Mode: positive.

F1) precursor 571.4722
55.0550: 16 C4H7+
57.0705: 12 C4H9+
67.0549: 23 C5H7+
69.0705: 37 C5H9+
71.0862: 12 C5H11+
79.0547: 22 C6H7+
81.0704: 24 C6H9+
83.0860: 38 C6H11+
85.1018: 7 C6H13+
86.8981: 6
93.0705: 31 C7H9+
95.0858: 22 C7H11+
97.1015: 36 C7H13+
105.0704: 7 C8H9+
107.0859: 18 C8H11+
109.1015: 9 C8H13+
111.1171: 18 C8H15+
119.0853: 9 C9H11+
121.1013: 31 C9H13+
127.8547: 7
133.1008: 12 C10H13+
135.1167: 15 C10H15+
149.1764: 7
261.2214: 10 C18H29O+
336.7996: 14
336.8374: 14
571.4723: 100 C37H63O4+ (precursor)
Result: Ion formula probably C37H63O4+. Retention 419 s.

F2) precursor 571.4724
55.0550: 18 C4H7+
57.0707: 19 C4H9+
67.0550: 11 C5H7+
69.0705: 37 C5H9+
71.0862: 12 C5H11+
79.0547: 21 C6H7+
81.0703: 27 C6H9+
83.0859: 46 C6H11+
93.0704: 22 C7H9+
95.0859: 22 C7H11+
97.1016: 40 C7H13+
105.0698: 9 C8H9+
107.0860: 22 C8H11+
109.1016: 13 C8H13+
111.1170: 16 C8H15+
119.0856: 7 C9H11+
121.1013: 29 C9H13+
133.1011: 12 C10H13+
135.1168: 12 C10H15+
261.2206: 9 C18H29O+
271.1877: 7
293.6969: 8
336.7786: 7
336.8136: 19
336.8721: 7
545.8671: 8
557.2668: 8
571.4717: 100 C37H63O4+ (precursor)
Result: Ion formula probably C37H63O4+. Retention 420 s.

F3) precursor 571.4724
55.0552: 16 C4H7+
57.0707: 11 C4H9+
67.0552: 18 C5H7+
69.0707: 32 C5H9+
71.0863: 18 C5H11+
79.0550: 16 C6H7+
81.0707: 21 C6H9+
83.0859: 36 C6H11+
85.1018: 6 C6H13+
91.0551: 8 C7H7+
93.0706: 23 C7H9+
95.0858: 32 C7H11+
97.1016: 42 C7H13+
105.0705: 7 C8H9+
107.0860: 15 C8H11+
109.1015: 15 C8H13+
111.1174: 18 C8H15+
119.0862: 9 C9H11+
121.1019: 27 C9H13+
123.1177: 8 C9H15+
125.1327: 7 C9H17+
135.1172: 18 C10H15+
149.1331: 9 C11H17+
253.1519: 7
261.2219: 8 C18H29O+
336.8023: 15
501.0276: 7
571.4725: 100 C37H63O4+ (precursor)
Result: Ion formula probably C37H63O4+. Retention 421 s.

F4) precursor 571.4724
55.0550: 20 C4H7+
57.0706: 19 C4H9+
67.0548: 19 C5H7+
69.0706: 36 C5H9+
71.0861: 11 C5H11+
79.0547: 18 C6H7+
81.0706: 32 C6H9+
83.0860: 40 C6H11+
91.0547: 7 C7H7+
93.0703: 23 C7H9+
95.0859: 20 C7H11+
97.1015: 47 C7H13+
107.0859: 18 C8H11+
109.1014: 17 C8H13+
111.1173: 19 C8H15+
121.1013: 22 C9H13+
131.0856: 8 C10H11+
135.1168: 15 C10H15+
147.1168: 6 C11H15+
149.1334: 8 C11H17+
159.1154: 6
161.1315: 6 C12H17+
163.1484: 6 C12H19+
261.2205: 13 C18H29O+
336.8030: 14
336.8394: 11
437.3143: 7
571.4722: 100 C37H63O4+ (precursor)
Result: Ion formula probably C37H63O4+. Retention 421 s.

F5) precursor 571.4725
55.0551: 13 C4H7+
57.0706: 15 C4H9+
67.0549: 13 C5H7+
69.0706: 31 C5H9+
71.0863: 17 C5H11+
79.0549: 16 C6H7+
81.0704: 30 C6H9+
83.0861: 37 C6H11+
85.1018: 9 C6H13+
93.0705: 27 C7H9+
95.0861: 22 C7H11+
97.1015: 41 C7H13+
105.0702: 6 C8H9+
107.0860: 16 C8H11+
109.1016: 11 C8H13+
111.1171: 18 C8H15+
119.0853: 8 C9H11+
121.1013: 28 C9H13+
133.1013: 8 C10H13+
135.1172: 14 C10H15+
145.1012: 7 C11H13+
159.1175: 8 C12H15+
261.2207: 14 C18H29O+
296.8853: 6
336.8102: 11
336.8449: 11
529.3754: 7
571.4717: 100 C37H63O4+ (precursor)
Result: Ion formula probably C37H63O4+. Retention 422 s.

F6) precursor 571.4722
55.0550: 11 C4H7+
57.0707: 12 C4H9+
67.0549: 12 C5H7+
69.0706: 25 C5H9+
71.0861: 7 C5H11+
79.0548: 11 C6H7+
81.0704: 18 C6H9+
83.0859: 29 C6H11+
93.0703: 18 C7H9+
95.0859: 24 C7H11+
97.1015: 41 C7H13+
105.0703: 7 C8H9+
107.0857: 15 C8H11+
109.1013: 11 C8H13+
111.1171: 15 C8H15+
116.0572: 5
119.0859: 4 C9H11+
121.1013: 24 C9H13+
123.1174: 6 C9H15+
131.0857: 6 C10H11+
133.1011: 5 C10H13+
135.1164: 12 C10H15+
137.8202: 5
161.1322: 5 C12H17+
261.2221: 7 C18H29O+
336.7853: 7
336.8224: 12
571.4718: 100 C37H63O4+ (precursor)
Result: Ion formula probably C37H63O4+. Retention 422 s.

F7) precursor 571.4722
55.0549: 21 C4H7+
57.0706: 21 C4H9+
67.0549: 18 C5H7+
69.0704: 42 C5H9+
71.0861: 14 C5H11+
79.0548: 25 C6H7+
81.0705: 39 C6H9+
83.0860: 44 C6H11+
85.1017: 7 C6H13+
93.0702: 30 C7H9+
95.0860: 26 C7H11+
97.1014: 46 C7H13+
107.0857: 24 C8H11+
109.1012: 11 C8H13+
111.1168: 20 C8H15+
119.0856: 16 C9H11+
121.1012: 24 C9H13+
131.0853: 11 C10H11+
133.1011: 7 C10H13+
135.1166: 18 C10H15+
147.1165: 8 C11H15+
149.1324: 8 C11H17+
161.1322: 7 C12H17+
173.1321: 7 C13H17+
261.2189: 11
336.7793: 9
336.8185: 17
571.4709: 100 C37H63O4+ (precursor)
Result: Ion formula probably C37H63O4+. Retention 423 s.

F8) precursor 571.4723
55.0549: 12 C4H7+
57.0706: 19 C4H9+
67.0549: 15 C5H7+
69.0705: 30 C5H9+
71.0861: 12 C5H11+
79.0548: 17 C6H7+
81.0704: 23 C6H9+
83.0860: 38 C6H11+
93.0702: 19 C7H9+
95.0859: 19 C7H11+
97.1016: 40 C7H13+
105.0699: 7 C8H9+
107.0857: 15 C8H11+
109.1014: 11 C8H13+
111.1170: 12 C8H15+
119.0855: 9 C9H11+
121.1014: 23 C9H13+
123.1161: 7 C9H15+
131.0859: 7 C10H11+
133.1006: 6 C10H13+
135.1168: 16 C10H15+
147.1169: 9 C11H15+
149.1319: 10 C11H17+
261.2216: 10 C18H29O+
336.7994: 11
336.8392: 16
357.2467: 6
571.4708: 100 C37H63O4+ (precursor)
Result: Ion formula probably C37H63O4+. Retention 424 s.

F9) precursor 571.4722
55.0550: 13 C4H7+
57.0707: 12 C4H9+
67.0549: 16 C5H7+
69.0705: 36 C5H9+
71.0863: 11 C5H11+
79.0547: 17 C6H7+
81.0704: 21 C6H9+
83.0860: 39 C6H11+
85.1019: 8 C6H13+
91.0548: 7 C7H7+
93.0703: 26 C7H9+
95.0859: 20 C7H11+
97.1015: 32 C7H13+
105.0701: 6 C8H9+
107.0859: 15 C8H11+
109.1017: 9 C8H13+
111.1169: 12 C8H15+
121.1014: 18 C9H13+
133.1012: 6 C10H13+
135.1165: 17 C10H15+
145.1008: 6 C11H13+
147.1168: 10 C11H15+
149.1327: 8 C11H17+
159.1171: 6 C12H15+
336.8026: 11
336.8414: 9
369.3099: 6
571.4719: 100 C37H63O4+ (precursor)
Result: Ion formula probably C37H63O4+. Retention 424 s.

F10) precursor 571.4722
55.0550: 13 C4H7+
57.0706: 15 C4H9+
67.0549: 18 C5H7+
69.0704: 32 C5H9+
71.0861: 13 C5H11+
79.0548: 19 C6H7+
81.0705: 22 C6H9+
83.0861: 41 C6H11+
85.1016: 9 C6H13+
91.0548: 8 C7H7+
93.0703: 24 C7H9+
95.0859: 19 C7H11+
97.1015: 34 C7H13+
105.0703: 8 C8H9+
107.0858: 14 C8H11+
109.1011: 11 C8H13+
111.1170: 13 C8H15+
119.0856: 6 C9H11+
121.1011: 25 C9H13+
123.1162: 11 C9H15+
133.1012: 9 C10H13+
135.1167: 19 C10H15+
149.1321: 8 C11H17+
199.1263: 6
261.2199: 8
336.8134: 14
336.8493: 7
571.4705: 100 C37H63O4+ (precursor)
Result: Ion formula probably C37H63O4+. Retention 425 s.

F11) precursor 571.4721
55.0549: 18 C4H7+
57.0706: 16 C4H9+
67.0549: 14 C5H7+
69.0706: 33 C5H9+
71.0863: 11 C5H11+
79.0548: 16 C6H7+
81.0705: 25 C6H9+
83.0859: 41 C6H11+
85.1015: 6 C6H13+
93.0704: 23 C7H9+
95.0859: 23 C7H11+
97.1016: 33 C7H13+
105.0703: 5 C8H9+
107.0858: 14 C8H11+
109.1014: 11 C8H13+
111.1170: 16 C8H15+
119.0863: 6 C9H11+
121.1012: 23 C9H13+
125.1323: 6 C9H17+
133.1011: 12 C10H13+
135.1167: 11 C10H15+
149.1327: 8 C11H17+
261.2206: 7 C18H29O+
336.7976: 7
336.8318: 10
336.8916: 7
336.9387: 6
571.4728: 100 C37H63O4+ (precursor)
Result: Ion formula probably C37H63O4+. Retention 426 s.

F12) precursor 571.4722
55.0552: 19 C4H7+
57.0708: 16 C4H9+
67.0551: 18 C5H7+
69.0705: 37 C5H9+
71.0863: 10 C5H11+
79.0550: 10 C6H7+
81.0702: 27 C6H9+
83.0859: 36 C6H11+
93.0704: 24 C7H9+
95.0861: 25 C7H11+
97.1015: 45 C7H13+
107.0862: 13 C8H11+
109.1016: 9 C8H13+
111.1173: 15 C8H15+
121.1016: 24 C9H13+
125.1329: 5 C9H17+
135.1172: 15 C10H15+
149.1333: 9 C11H17+
159.1184: 6
217.0101: 5
239.1780: 5
261.2209: 6 C18H29O+
297.0793: 5
336.7822: 8
336.8207: 14
418.7274: 5
436.3138: 5
571.4720: 100 C37H63O4+ (precursor)
Result: Ion formula probably C37H63O4+. Retention 426 s.

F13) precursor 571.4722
55.0550: 18 C4H7+
57.0706: 17 C4H9+
67.0549: 17 C5H7+
69.0705: 35 C5H9+
71.0861: 13 C5H11+
79.0548: 15 C6H7+
81.0705: 28 C6H9+
83.0860: 38 C6H11+
93.0703: 24 C7H9+
95.0859: 26 C7H11+
95.8951: 5
97.1016: 47 C7H13+
107.0858: 16 C8H11+
109.1016: 9 C8H13+
111.1171: 19 C8H15+
119.0861: 6 C9H11+
121.1013: 22 C9H13+
131.0854: 8 C10H11+
133.1015: 15 C10H13+
135.1172: 21 C10H15+
162.0224: 5
173.1331: 9 C13H17+
215.2231: 5
253.1351: 5
261.2209: 5 C18H29O+
336.7951: 10
432.9174: 5
571.4720: 100 C37H63O4+ (precursor)
Result: Ion formula probably C37H63O4+. Retention 427 s.

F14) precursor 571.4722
55.0550: 15 C4H7+
57.0706: 14 C4H9+
67.0549: 18 C5H7+
69.0705: 36 C5H9+
71.0861: 12 C5H11+
79.0549: 18 C6H7+
81.0704: 22 C6H9+
83.0860: 39 C6H11+
91.0546: 5 C7H7+
93.0703: 30 C7H9+
95.0857: 25 C7H11+
97.1016: 37 C7H13+
107.0857: 15 C8H11+
109.1014: 10 C8H13+
111.1170: 12 C8H15+
119.0858: 8 C9H11+
121.1015: 29 C9H13+
133.1018: 8 C10H13+
135.1170: 16 C10H15+
173.1324: 5 C13H17+
261.2210: 5 C18H29O+
286.0480: 6
317.2481: 7 C21H33O2+
321.7414: 5
336.7714: 5
336.8077: 12
344.8836: 5
571.4720: 100 C37H63O4+ (precursor)
Result: Ion formula probably C37H63O4+. Retention 428 s.

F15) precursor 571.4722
55.0552: 13 C4H7+
57.0708: 19 C4H9+
67.0552: 18 C5H7+
69.0705: 33 C5H9+
71.0865: 14 C5H11+
79.0551: 19 C6H7+
81.0704: 22 C6H9+
83.0861: 40 C6H11+
91.0549: 7 C7H7+
93.0703: 21 C7H9+
95.0859: 27 C7H11+
97.1015: 38 C7H13+
107.0863: 10 C8H11+
109.1016: 11 C8H13+
111.1171: 23 C8H15+
121.1014: 27 C9H13+
133.1015: 7 C10H13+
135.1174: 16 C10H15+
149.1329: 10 C11H17+
159.1179: 6
161.1323: 6 C12H17+
173.1325: 6 C13H17+
261.2227: 12
286.0469: 6
336.7629: 11
336.8012: 10
477.3786: 6
571.4705: 100 C37H63O4+ (precursor)
Result: Ion formula probably C37H63O4+. Retention 428 s.

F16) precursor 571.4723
55.0550: 20 C4H7+
57.0706: 18 C4H9+
67.0549: 17 C5H7+
69.0707: 38 C5H9+
71.0862: 12 C5H11+
79.0548: 22 C6H7+
81.0705: 24 C6H9+
83.0860: 48 C6H11+
85.1018: 8 C6H13+
91.0547: 7 C7H7+
93.0702: 30 C7H9+
95.0860: 22 C7H11+
97.1015: 43 C7H13+
105.0702: 8 C8H9+
107.0858: 14 C8H11+
109.1012: 11 C8H13+
111.1170: 17 C8H15+
119.0857: 10 C9H11+
121.1016: 31 C9H13+
123.1171: 8 C9H15+
133.1012: 7 C10H13+
135.1169: 15 C10H15+
149.1329: 10 C11H17+
161.1325: 8 C12H17+
261.2216: 11 C18H29O+
336.7768: 10
336.8144: 9
571.4714: 100 C37H63O4+ (precursor)
Result: Ion formula probably C37H63O4+. Retention 429 s.

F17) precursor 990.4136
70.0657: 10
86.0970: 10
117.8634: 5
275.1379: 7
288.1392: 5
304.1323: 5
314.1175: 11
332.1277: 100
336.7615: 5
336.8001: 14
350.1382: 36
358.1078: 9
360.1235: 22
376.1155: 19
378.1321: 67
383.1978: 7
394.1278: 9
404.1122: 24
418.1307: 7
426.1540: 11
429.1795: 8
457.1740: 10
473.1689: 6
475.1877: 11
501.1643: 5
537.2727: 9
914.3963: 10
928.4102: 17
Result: Fragments with one fitting formula: 86.0970 C5H12N+, 70.0657 C4H8N+. Retention 429 s.

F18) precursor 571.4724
55.0550: 14 C4H7+
57.0706: 18 C4H9+
67.0549: 15 C5H7+
69.0706: 34 C5H9+
71.0864: 9 C5H11+
79.0549: 23 C6H7+
81.0704: 27 C6H9+
83.0860: 43 C6H11+
93.0702: 29 C7H9+
95.0861: 23 C7H11+
97.1015: 41 C7H13+
105.0704: 9 C8H9+
107.0858: 17 C8H11+
109.1016: 13 C8H13+
111.1173: 10 C8H15+
119.0853: 7 C9H11+
121.1012: 26 C9H13+
131.0859: 7 C10H11+
133.1012: 6 C10H13+
135.1167: 15 C10H15+
145.1018: 7 C11H13+
147.1167: 9 C11H15+
149.1328: 7 C11H17+
161.1321: 6 C12H17+
261.2208: 11 C18H29O+
336.7667: 9
336.8064: 11
571.4725: 100 C37H63O4+ (precursor)
Result: Ion formula probably C37H63O4+. Retention 430 s.

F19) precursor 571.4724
55.0550: 20 C4H7+
57.0708: 16 C4H9+
67.0552: 17 C5H7+
69.0705: 33 C5H9+
71.0864: 16 C5H11+
79.0551: 11 C6H7+
81.0706: 27 C6H9+
83.0861: 35 C6H11+
91.0552: 5 C7H7+
93.0703: 23 C7H9+
95.0860: 22 C7H11+
97.1015: 37 C7H13+
105.0704: 8 C8H9+
107.0857: 23 C8H11+
109.1020: 12 C8H13+
111.1172: 19 C8H15+
119.0862: 5 C9H11+
121.1015: 25 C9H13+
133.1015: 6 C10H13+
135.1167: 18 C10H15+
145.1018: 8 C11H13+
147.1166: 7 C11H15+
161.1322: 8 C12H17+
173.1333: 6 C13H17+
237.2216: 4 C16H29O+
261.2226: 8
336.7803: 12
571.4721: 100 C37H63O4+ (precursor)
Result: Ion formula probably C37H63O4+. Retention 430 s.

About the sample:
Source: Plumeria rubra
Acquired on: Orbitrap Fusion
Material: stem
Setting: botanical garden, adult live plants
Data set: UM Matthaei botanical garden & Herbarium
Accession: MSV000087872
